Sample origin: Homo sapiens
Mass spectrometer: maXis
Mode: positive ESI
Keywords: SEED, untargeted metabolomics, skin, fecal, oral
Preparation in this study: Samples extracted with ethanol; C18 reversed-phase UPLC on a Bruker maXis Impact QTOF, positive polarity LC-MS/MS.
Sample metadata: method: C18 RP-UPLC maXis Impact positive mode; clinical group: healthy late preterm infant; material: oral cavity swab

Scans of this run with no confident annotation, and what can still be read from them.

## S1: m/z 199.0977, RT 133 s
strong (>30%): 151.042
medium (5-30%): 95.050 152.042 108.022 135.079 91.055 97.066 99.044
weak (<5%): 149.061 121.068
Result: Ion C10H15O4+, likely [M+H]+ of C10H14O4; structure open. Some main peaks are unassigned, so the spectrum may be mixed.

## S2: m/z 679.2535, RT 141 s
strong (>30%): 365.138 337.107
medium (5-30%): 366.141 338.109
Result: Tentative formulas, best first: C40H39O10+ 0.15.

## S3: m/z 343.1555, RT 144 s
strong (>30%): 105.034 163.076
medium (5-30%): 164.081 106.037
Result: Tentatively Di(propylene glycol) dibenzoate, CC(COCC(C)OC(=O)c1ccccc1)OC(=O)c1ccccc1 (C20H22O5, [M+H]+). Likely class: Benzene and substituted derivatives.
Candidates for C20H22O5 [M+H]+, with the chance of each: 60% Di(propylene glycol) dibenzoate, CC(COCC(C)OC(=O)c1ccccc1)OC(=O)c1ccccc1; 11% 2-(2-benzoyloxypropoxy)propyl benzoate, CC(COC(=O)c1ccccc1)OCC(C)OC(=O)c1ccccc1; 10% 3-(3-benzoyloxypropoxy)propyl benzoate, O=C(OCCCOCCCOC(=O)c1ccccc1)c1ccccc1; 9% 2-(1-benzoyloxypropan-2-yloxy)propyl benzoate, CC(COC(=O)c1ccccc1)OC(C)COC(=O)c1ccccc1; 10% something else
Peaks: 105.034: C7H5O+; 163.076: C10H11O2+

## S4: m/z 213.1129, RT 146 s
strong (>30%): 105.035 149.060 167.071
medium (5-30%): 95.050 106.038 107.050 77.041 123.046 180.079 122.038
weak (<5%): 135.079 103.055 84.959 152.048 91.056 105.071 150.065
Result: Ion C11H17O4+, likely [M+H]+ of C11H16O4; structure open.
Candidates for C11H16O4 [M+H]+, with the chance of each: 11% 4-(3-hydroxypropyl)-2,6-dimethoxyphenol, COc1cc(CCCO)cc(OC)c1O; 4% 2-[2-hydroxyethoxy(phenyl)methoxy]ethanol, OCCOC(OCCO)c1ccccc1; 85% something else
Peaks: 77.041: C6H5+; 91.056: C7H7+; 95.050: C6H7O+; 103.055: C8H7+; 105.035: C7H5O+; 105.071: C8H9+; 107.050: C7H7O+; 123.046: C7H7O2+ loss of C4H10O2; 135.079: C9H11O+ loss of C2H6O3; 149.060: C9H9O2+ loss of C2H8O2; 167.071: C9H11O3+ loss of C2H6O

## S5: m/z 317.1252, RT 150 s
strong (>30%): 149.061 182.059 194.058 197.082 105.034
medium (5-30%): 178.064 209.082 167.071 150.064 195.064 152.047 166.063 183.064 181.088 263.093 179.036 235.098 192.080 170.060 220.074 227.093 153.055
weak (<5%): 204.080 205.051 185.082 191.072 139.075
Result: Ion C14H21O8+, likely [M+H]+ of C14H20O8; structure open. This scan alone may not settle the call.
Peaks: 105.034: C7H5O+; 139.075: C8H11O2+; 149.061: C9H9O2+; 153.055: C8H9O3+; 167.071: C9H11O3+; 181.088: C10H13O3+; 185.082: C9H13O4+; 191.072: C11H11O3+; 197.082: C10H13O4+; 205.051: C11H9O4+; 209.082: C11H13O4+; 227.093: C11H15O5+ loss of C3H6O3; 235.098: C13H15O4+ loss of CH6O4; 263.093: C14H15O5+ loss of 3 H2O

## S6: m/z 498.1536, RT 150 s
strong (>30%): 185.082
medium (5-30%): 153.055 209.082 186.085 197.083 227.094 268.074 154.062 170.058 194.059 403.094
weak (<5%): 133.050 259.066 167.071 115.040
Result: Tentative formulas, best first: C27H25NNaO7+ 0.11.

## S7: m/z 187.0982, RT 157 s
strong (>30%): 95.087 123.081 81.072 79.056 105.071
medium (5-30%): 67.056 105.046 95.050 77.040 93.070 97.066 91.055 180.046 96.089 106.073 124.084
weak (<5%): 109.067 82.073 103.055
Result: Ion C9H15O4+, likely [M+H]+ of C9H14O4; structure open. This scan alone may not settle the call.
Peaks: 67.056: C5H7+; 77.040: C6H5+; 79.056: C6H7+; 81.072: C6H9+; 91.055: C7H7+ loss of C2H8O4; 93.070: C7H9+ loss of C2H6O4; 95.050: C6H7O+ loss of C3H8O3; 95.087: C7H11+ loss of C2H4O4; 97.066: C6H9O+ loss of C3H6O3; 103.055: C8H7+ loss of CH8O4; 105.071: C8H9+ loss of CH6O4; 123.081: C8H11O+ loss of CH2O2 + H2O

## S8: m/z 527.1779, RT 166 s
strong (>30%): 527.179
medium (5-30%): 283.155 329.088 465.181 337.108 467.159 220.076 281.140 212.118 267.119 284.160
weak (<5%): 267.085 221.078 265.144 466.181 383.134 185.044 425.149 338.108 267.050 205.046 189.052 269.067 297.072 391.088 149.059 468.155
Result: Ion C22H32NaO13+, likely [M+Na]+ of C22H32O13; structure open. Likely class: Saccharolipids. This scan alone may not settle the call.
Candidates for C22H32O13 [M+Na]+, with the chance of each: 13% COc1cc(CC(O)CO)ccc1OC1OC(COC(=O)CC(C)(O)CC(=O)O)C(O)C(O)C1O (in silico); 87% something else
Peaks: 189.052: C9H10NaO3+; 205.046: C9H10NaO4+; 221.078: C10H14NaO4+; 425.149: C20H25O10+; 467.159: C22H27O11+ loss of H5NaO2; 527.179: precursor

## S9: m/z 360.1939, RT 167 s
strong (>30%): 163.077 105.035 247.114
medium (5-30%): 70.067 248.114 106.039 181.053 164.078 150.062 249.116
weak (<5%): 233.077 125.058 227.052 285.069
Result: Ion C16H30N3O4S+, likely [M+H]+ of C16H29N3O4S; structure open. This scan alone may not settle the call.
Peaks: 70.067: C4H8N+; 105.035: C7H5O+; 163.077: C10H11O2+; 181.053: C6H13O4S+

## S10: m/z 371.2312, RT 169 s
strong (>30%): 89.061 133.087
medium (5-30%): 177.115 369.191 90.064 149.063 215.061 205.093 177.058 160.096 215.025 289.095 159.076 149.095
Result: Best ion formula, uncertain: C16H35O9+. Another ion of the same compound would help confirm this.
Peaks: 89.061: C4H9O2+; 133.087: C6H13O3+; 149.095: C10H13O+; 177.115: C8H17O4+

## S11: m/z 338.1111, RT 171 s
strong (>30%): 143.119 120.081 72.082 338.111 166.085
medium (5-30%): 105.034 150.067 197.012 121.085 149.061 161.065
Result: By mass alone: 72.082 C4H10N+.

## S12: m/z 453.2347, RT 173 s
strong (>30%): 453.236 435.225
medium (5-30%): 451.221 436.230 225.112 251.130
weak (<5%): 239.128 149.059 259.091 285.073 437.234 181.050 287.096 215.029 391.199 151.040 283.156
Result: Ion C19H34N4NaO7+, likely [M+Na]+ of C19H34N4O7; structure open. Another ion of the same compound would help confirm this.
Peaks: 151.040: C8H7O3+; 251.130: C14H19O4+; 287.096: C8H16N4NaO6+; 435.225: C19H32N4NaO6+ loss of H2O; 453.236: precursor

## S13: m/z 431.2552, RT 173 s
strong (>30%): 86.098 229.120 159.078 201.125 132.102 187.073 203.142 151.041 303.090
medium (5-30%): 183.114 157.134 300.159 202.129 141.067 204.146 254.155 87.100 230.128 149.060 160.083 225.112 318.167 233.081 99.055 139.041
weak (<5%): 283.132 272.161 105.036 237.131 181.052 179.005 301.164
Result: Ion C19H35N4O7+, likely [M+H]+ of C19H34N4O7; structure open. This scan alone may not settle the call.
Peaks: 86.098: C5H12N+; 99.055: C4H7N2O+; 105.036: C7H5O+; 132.102: C6H14NO2+; 141.067: C6H9N2O2+; 149.060: C9H9O2+; 151.041: C8H7O3+; 157.134: C8H17N2O+; 159.078: C6H11N2O3+; 183.114: C9H15N2O2+; 187.073: C7H11N2O4+; 201.125: C9H17N2O3+; 230.128: C13H16N3O+; 237.131: C17H17O+; 254.155: C17H20NO+; 272.161: C12H22N3O4+

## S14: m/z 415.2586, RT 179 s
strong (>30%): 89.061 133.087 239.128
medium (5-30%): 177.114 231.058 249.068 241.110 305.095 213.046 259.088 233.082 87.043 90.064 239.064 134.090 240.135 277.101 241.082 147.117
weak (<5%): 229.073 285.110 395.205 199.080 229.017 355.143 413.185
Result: Likely Nonaethylene glycol, OCCOCCOCCOCCOCCOCCOCCOCCOCCO (C18H38O10, [M+H]+). Likely class: Organooxygen compounds.
Candidates for C18H38O10 [M+H]+, with the chance of each: 74% Nonaethylene glycol, OCCOCCOCCOCCOCCOCCOCCOCCOCCO; 26% something else
Peaks: 87.043: C4H7O2+; 89.061: C4H9O2+ from *CCOCCO; 133.087: C6H13O3+ from *CCOCCOCCO; 147.117: C11H15+; 177.114: C8H17O4+ from *CCOCCOCCOCCO; 199.080: C6H15O7+

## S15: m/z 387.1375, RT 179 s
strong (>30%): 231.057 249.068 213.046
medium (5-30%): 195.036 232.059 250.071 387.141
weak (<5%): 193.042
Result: Reads as metal adduct ion.
